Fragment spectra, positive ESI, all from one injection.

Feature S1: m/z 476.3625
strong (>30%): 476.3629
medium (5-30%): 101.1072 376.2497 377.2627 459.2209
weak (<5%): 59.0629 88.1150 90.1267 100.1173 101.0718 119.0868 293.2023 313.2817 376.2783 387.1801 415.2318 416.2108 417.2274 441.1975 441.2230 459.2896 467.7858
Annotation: Fragments with one fitting formula: 101.1072 C5H13N2+, 101.0718 C4H9N2O+. Eluted at 37 s.

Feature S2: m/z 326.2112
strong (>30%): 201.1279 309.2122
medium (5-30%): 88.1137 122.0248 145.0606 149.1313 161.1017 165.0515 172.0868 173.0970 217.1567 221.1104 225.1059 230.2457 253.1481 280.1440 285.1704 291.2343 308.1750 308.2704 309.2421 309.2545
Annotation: Tentative composition C21H28NO2+. Eluted at 54 s.

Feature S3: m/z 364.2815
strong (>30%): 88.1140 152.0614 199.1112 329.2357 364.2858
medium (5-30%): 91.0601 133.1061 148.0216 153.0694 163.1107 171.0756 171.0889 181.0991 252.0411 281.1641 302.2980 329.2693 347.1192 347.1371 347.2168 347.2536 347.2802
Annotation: Tentative composition C22H38NO3+. This scan alone may not settle the call. Eluted at 60 s.

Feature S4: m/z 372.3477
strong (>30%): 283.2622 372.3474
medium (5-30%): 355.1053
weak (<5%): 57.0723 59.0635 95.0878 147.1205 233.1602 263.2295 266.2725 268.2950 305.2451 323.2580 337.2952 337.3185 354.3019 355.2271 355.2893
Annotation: Formula candidates: C22H46NO3+ (32% of fragment height). Eluted at 116 s.

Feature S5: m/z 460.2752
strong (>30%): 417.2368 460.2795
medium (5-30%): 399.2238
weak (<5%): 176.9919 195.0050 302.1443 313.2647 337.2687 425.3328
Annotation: Tentatively the lipid LPE O-16:1 (C21H44NO6P, [M+Na]+). Confidence 0.53. Eluted at 122 s.
Peak formulas, by exact mass: 176.9919 = C3H7NaO5P+; 399.2238 = C19H37NaO5P+; 417.2368 = C19H39NaO6P+; 460.2795 = C21H44NNaO6P+ precursor

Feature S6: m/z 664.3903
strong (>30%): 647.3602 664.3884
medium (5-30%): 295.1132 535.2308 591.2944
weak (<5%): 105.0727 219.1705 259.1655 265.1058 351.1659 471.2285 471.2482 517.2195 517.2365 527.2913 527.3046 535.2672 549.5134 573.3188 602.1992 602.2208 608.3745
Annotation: Formula candidates: C39H52F2N3O4+ (82% of fragment height). Eluted at 130 s.

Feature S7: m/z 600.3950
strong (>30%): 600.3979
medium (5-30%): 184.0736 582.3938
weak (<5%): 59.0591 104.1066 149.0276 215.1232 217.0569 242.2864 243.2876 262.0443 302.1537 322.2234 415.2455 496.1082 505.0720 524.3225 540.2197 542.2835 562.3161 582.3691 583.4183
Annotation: Fragments with one fitting formula: 104.1066 C5H14NO+, 59.0591 C2H7N2+. Eluted at 148 s.

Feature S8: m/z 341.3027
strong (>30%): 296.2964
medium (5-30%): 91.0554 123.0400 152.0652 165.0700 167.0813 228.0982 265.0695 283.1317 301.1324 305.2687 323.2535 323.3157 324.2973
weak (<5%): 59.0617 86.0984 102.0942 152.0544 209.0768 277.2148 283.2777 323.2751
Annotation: Tentative composition C21H41O3+. May be an in-source fragment. Eluted at 155 s.

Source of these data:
Species: Mus musculus
Strain: C57BL/6
Treatment: control diet
Material: dorsal root ganglia
Time: 16 weeks of age
Title: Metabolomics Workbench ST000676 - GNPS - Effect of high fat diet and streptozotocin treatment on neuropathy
